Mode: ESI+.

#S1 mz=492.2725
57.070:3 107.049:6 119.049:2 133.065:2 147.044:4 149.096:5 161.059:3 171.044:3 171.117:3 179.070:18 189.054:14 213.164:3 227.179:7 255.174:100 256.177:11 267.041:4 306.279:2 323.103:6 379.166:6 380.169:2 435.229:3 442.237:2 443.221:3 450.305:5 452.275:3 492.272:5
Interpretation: Tentative composition C30H38NO5+. Confidence 0.59. Retention time: 504 s.
Peak formulas, by exact mass: 107.049: C7H7O+; 147.044: C9H7O2+; 149.096: C10H13O+; 179.070: C10H11O3+; 189.054: C11H9O3+; 227.179: C17H23+; 255.174: C18H23O+; 492.272: precursor

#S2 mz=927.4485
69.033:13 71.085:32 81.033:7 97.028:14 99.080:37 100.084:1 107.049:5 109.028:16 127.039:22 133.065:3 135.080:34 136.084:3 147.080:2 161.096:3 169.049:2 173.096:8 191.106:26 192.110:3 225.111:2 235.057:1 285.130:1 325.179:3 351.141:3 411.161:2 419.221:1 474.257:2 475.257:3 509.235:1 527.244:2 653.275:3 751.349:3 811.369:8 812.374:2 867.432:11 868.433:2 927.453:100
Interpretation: Tentative composition C44H70NaO19+. What was isolated is the M+2 isotope of that ion. Confidence 0.66. Retention time: 501 s.

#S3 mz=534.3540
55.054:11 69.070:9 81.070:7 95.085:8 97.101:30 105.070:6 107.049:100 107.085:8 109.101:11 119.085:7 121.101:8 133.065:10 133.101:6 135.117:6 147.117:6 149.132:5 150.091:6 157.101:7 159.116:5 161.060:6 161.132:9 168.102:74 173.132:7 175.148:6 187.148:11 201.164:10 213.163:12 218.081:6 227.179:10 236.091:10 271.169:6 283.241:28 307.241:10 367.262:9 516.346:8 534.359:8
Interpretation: Formula candidates: C27H53NO7P+ (score 0.80, explains 100%); C29H48N3O6+ (score 0.15, explains 96%). Top candidate: [M+H]+ of C27H52NO7P. If C27H53NO7P+: peaks explained: 516.346 C27H51NO6P+, 367.262 C25H35O2+, 283.241 C21H31+, 271.169 C18H23O2+, 236.091 C12H14NO4+, 227.179 C17H23+, 218.081 C12H12NO3+, 213.163 C16H21+, 201.164 C15H21+, 187.148 C14H19+, 175.148 C13H19+, 173.132 C13H17+, 168.102 C9H14NO2+, 161.132 C12H17+, 161.060 C10H9O2+, 159.116 C12H15+, 157.101 C12H13+, 150.091 C9H12NO+, 149.132 C11H17+, 147.117 C11H15+, 135.117 C10H15+, 133.101 C10H13+, 133.065 C9H9O+, 121.101 C9H13+, 119.085 C9H11+, 109.101 C8H13+, 107.085 C8H11+, 107.049 C7H7O+, 105.070 C8H9+, 97.101 C7H13+, 95.085 C7H11+, 81.070 C6H9+, 69.070 C5H9+, 55.054 C4H7+. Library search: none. Retention time: 503 s.

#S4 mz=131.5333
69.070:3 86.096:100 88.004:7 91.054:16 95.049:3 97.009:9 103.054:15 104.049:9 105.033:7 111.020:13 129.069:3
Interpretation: No formula scored well. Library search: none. Retention time: 502 s.

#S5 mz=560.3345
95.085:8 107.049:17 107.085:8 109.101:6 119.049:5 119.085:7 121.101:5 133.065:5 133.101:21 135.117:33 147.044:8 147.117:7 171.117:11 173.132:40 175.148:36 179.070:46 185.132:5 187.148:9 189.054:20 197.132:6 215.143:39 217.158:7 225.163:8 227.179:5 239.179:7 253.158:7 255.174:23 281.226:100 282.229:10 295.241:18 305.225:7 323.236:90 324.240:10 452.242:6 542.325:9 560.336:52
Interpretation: Tentative composition C35H46NO5+. A better scan would help confirm this. Confidence 0.64. Retention time: 501 s.
Peak formulas, by exact mass: 95.085: C7H11+; 107.049: C7H7O+; 107.085: C8H11+; 109.101: C8H13+; 119.049: C8H7O+; 119.085: C9H11+; 121.101: C9H13+; 133.065: C9H9O+; 133.101: C10H13+; 135.117: C10H15+; 147.044: C9H7O2+; 147.117: C11H15+; 171.117: C13H15+; 173.132: C13H17+; 175.148: C13H19+; 179.070: C10H11O3+; 185.132: C14H17+; 187.148: C14H19+; 189.054: C11H9O3+; 197.132: C15H17+; 215.143: C15H19O+; 217.158: C15H21O+; 225.163: C17H21+; 227.179: C17H23+; 239.179: C18H23+; 253.158: C18H21O+; 255.174: C18H23O+; 281.226: C21H29+; 295.241: C22H31+; 305.225: C23H29+; 323.236: C23H31O+; 452.242: C27H34NO5+; 542.325: C35H44NO4+ (loss of H2O); 560.336: precursor

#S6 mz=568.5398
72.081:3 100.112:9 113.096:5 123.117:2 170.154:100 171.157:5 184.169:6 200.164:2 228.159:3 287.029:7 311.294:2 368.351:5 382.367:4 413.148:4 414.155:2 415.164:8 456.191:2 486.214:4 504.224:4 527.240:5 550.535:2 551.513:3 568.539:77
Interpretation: Formula candidates: C34H70N3O3+ (score 0.72, explains 59%). Top candidate: [M+H]+ of C34H69N3O3. If C34H70N3O3+: assigned ions: 382.367 C24H48NO2+, 368.351 C23H46NO2+, 184.169 C11H22NO+, 170.154 C10H20NO+, 113.096 C7H13O+, 100.112 C6H14N+. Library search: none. Retention time: 502 s.

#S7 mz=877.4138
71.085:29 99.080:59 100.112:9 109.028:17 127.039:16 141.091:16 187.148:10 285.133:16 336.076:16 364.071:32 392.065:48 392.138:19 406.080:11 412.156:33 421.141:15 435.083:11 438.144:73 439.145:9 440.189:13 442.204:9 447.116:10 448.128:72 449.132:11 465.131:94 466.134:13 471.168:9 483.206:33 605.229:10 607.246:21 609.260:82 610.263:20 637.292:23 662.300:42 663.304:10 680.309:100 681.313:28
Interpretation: By mass alone: 141.091 C8H13O2+, 127.039 C6H7O3+, 109.028 C6H5O2+, 100.112 C6H14N+, 99.080 C6H11O+, 71.085 C5H11+. No formula scored well. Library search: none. Retention time: 501 s.

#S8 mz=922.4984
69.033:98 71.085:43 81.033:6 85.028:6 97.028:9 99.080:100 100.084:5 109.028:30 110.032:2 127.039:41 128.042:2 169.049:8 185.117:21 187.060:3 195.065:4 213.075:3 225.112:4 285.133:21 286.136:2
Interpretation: Tentative composition C44H76NO19+. Confidence 0.56. Retention time: 502 s.
Peak formulas, by exact mass: 69.033: C4H5O+; 71.085: C5H11+; 81.033: C5H5O+; 85.028: C4H5O2+; 97.028: C5H5O2+; 99.080: C6H11O+; 109.028: C6H5O2+; 127.039: C6H7O3+; 169.049: C8H9O4+; 185.117: C10H17O3+; 195.065: C10H11O4+; 225.112: C12H17O4+; 285.133: C14H21O6+

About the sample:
MS platform: Q Exactive
Run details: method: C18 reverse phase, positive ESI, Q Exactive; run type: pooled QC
Project: Chemical and Genetic Fungal Diversity
